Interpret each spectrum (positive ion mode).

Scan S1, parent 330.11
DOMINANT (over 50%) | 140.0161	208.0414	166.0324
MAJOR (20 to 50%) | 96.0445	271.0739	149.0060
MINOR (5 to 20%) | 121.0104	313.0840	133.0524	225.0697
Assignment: Small ions: 96.0445 C5H6NO+. Eluted at 6.2 min.

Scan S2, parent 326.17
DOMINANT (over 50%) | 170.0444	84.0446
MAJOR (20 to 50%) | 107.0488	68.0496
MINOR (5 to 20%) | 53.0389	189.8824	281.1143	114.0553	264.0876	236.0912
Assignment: Small ions: 114.0553 C5H8NO2+, 107.0488 C7H7O+, 84.0446 C4H6NO+, 68.0496 C4H6N+, 53.0389 C4H5+. Eluted at 5.9 min.

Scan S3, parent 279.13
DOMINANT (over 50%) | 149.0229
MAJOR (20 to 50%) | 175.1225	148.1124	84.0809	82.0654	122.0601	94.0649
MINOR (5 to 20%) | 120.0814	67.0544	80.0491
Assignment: Small ions: 148.1124 C10H14N+, 122.0601 C7H8NO+, 94.0649 C6H8N+, 84.0809 C5H10N+, 82.0654 C5H8N+, 80.0491 C5H6N+, 67.0544 C5H7+. Eluted at 6.0 min.

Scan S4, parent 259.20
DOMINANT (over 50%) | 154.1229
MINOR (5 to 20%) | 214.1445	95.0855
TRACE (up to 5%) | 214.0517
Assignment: Small ions: 154.1229 C9H16NO+, 95.0855 C7H11+. Eluted at 7.0 min.

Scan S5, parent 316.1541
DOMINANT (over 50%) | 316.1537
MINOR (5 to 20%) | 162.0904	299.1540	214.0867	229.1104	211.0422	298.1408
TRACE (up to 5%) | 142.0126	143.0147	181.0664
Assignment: No confident match or formula. Eluted at 6.1 min.

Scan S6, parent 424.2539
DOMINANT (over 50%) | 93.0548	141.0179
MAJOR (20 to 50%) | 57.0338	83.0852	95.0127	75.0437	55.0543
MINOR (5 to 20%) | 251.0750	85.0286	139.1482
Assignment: Small ions: 139.1482 C10H19+, 95.0127 C5H3O2+, 93.0548 C3H9O3+, 85.0286 C4H5O2+, 83.0852 C6H11+, 75.0437 C3H7O2+, 57.0338 C3H5O+, 55.0543 C4H7+. Eluted at 7.0 min.

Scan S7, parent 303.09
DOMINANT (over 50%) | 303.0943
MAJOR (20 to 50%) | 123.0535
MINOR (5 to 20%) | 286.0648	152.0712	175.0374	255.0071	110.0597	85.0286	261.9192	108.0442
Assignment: Small ions: 110.0597 C6H8NO+, 108.0442 C6H6NO+, 85.0286 C4H5O2+. Eluted at 6.0 min.

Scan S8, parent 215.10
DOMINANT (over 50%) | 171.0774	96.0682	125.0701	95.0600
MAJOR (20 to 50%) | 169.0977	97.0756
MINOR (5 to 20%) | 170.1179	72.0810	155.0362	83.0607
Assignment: Small ions: 72.0810 C4H10N+. Eluted at 6.1 min.

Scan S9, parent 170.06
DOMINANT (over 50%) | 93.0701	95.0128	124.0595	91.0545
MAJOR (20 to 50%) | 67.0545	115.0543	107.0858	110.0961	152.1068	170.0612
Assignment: Small ions: 115.0543 C9H7+, 107.0858 C8H11+, 93.0701 C7H9+, 91.0545 C7H7+. Eluted at 6.2 min.

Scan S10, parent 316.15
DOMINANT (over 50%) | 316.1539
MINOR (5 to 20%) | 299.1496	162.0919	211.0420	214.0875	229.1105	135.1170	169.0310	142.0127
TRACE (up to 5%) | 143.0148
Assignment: Unassigned. Eluted at 6.4 min.

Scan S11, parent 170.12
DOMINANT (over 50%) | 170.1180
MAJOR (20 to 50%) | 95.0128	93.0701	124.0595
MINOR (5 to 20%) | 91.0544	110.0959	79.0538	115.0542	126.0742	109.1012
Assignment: No annotation. Eluted at 6.6 min.

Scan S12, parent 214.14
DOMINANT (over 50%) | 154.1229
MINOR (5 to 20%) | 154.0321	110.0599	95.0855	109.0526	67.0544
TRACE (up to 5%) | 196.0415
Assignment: Unassigned. Eluted at 6.8 min.

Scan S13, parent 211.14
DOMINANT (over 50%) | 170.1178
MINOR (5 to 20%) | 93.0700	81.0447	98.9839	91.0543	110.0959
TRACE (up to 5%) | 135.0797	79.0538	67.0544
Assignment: No annotation. Eluted at 6.8 min.

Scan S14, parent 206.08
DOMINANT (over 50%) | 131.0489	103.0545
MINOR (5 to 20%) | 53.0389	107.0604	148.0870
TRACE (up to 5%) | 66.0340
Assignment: Small ions: 148.0870 C8H10N3+, 131.0489 C9H7O+, 103.0545 C8H7+, 53.0389 C4H5+. Eluted at 5.9 min.

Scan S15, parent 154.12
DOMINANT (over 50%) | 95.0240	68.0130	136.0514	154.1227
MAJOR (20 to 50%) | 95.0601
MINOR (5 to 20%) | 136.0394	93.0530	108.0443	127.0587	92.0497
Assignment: Small ions: 95.0601 C5H7N2+. Eluted at 7.0 min.

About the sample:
Species: Homo sapiens
Instrument: Q Exactive
Preparation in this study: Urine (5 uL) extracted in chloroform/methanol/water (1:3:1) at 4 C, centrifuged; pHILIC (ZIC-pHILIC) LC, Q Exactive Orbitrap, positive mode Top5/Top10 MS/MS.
This injection: extract: chloroform/methanol/water (1:3:1); material: urine; smoking: NonSmoker; clinical group: resistant hypertension patients; method: pHILIC, Q Exactive, positive mode MS/MS
Study: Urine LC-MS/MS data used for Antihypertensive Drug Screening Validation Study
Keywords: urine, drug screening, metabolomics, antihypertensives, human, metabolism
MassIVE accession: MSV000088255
